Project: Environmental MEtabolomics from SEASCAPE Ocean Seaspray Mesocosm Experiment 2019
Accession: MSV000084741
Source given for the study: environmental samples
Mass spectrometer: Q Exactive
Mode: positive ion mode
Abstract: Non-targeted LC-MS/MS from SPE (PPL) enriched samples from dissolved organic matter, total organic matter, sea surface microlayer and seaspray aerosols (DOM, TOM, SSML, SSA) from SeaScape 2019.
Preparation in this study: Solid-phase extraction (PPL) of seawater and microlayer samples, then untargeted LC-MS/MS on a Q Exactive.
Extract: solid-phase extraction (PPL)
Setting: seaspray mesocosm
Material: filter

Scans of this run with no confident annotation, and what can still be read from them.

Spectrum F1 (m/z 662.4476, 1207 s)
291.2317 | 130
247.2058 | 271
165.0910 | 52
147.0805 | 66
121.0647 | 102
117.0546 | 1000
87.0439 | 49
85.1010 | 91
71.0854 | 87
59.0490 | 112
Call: [M+NH4]+ of C34H60O11; a weak lead is CCCCCCCCCc1ccc(OCCOCCOCCOCCOCCOCCOCCOCCOCC(=O)OC)cc1 or something close to it.
Peak formulas, by exact mass: 59.0490 C3H7O+; 71.0854 C5H11+; 85.1010 C6H13+; 87.0439 C4H7O2+; 117.0546 C5H9O3+; 121.0647 C8H9O+; 147.0805 C10H11O+; 165.0910 C10H13O2+; 247.2058 C17H27O+; 291.2317 C19H31O2+
Ranked candidates for C34H60O11 [M+NH4]+: 0.40 CCCCCCCCCc1ccc(OCCOCCOCCOCCOCCOCCOCCOCCOCC(=O)OC)cc1; 0.05 CCCCCCCCCc1ccc(OCCOCCOCCOCCOCCOCCOCCOCCOCCC(=O)O)cc1; 0.03 CCC(C)(C)CC(C)(C)c1ccc(OCCOCCOCCOCCOCCOCCOCCOCCOCC(=O)OC)cc1 (in silico); 0.52 none of these

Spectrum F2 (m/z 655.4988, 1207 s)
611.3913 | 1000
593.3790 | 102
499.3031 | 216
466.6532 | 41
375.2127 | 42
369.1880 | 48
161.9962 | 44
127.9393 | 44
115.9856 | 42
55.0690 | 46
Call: Composition C34H71O11+; not identified further. This scan alone may not settle the call. Much of the strong signal is not assigned to this ion.

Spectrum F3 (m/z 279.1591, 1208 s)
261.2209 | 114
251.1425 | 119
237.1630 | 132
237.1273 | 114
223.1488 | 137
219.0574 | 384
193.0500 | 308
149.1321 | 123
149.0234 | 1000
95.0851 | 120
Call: [M+H]+ of C16H22O4; a weak lead is Dibutyl phthalate, CCCCOC(=O)c1ccccc1C(=O)OCCCC or something close to it.
Peak formulas, by exact mass: 95.0851 C7H11+ (loss of C9H12O4); 149.0234 C8H5O3+ (loss of C8H18O); 149.1321 C11H17+ (loss of C5H6O4); 193.0500 C10H9O4+ (loss of C6H14)
Ranked candidates for C16H22O4 [M+H]+: 0.21 Dibutyl phthalate, CCCCOC(=O)c1ccccc1C(=O)OCCCC; 0.04 Octyl hydrogen phthalate, CCCCCCCCOC(=O)c1ccccc1C(=O)O; 0.75 none of these
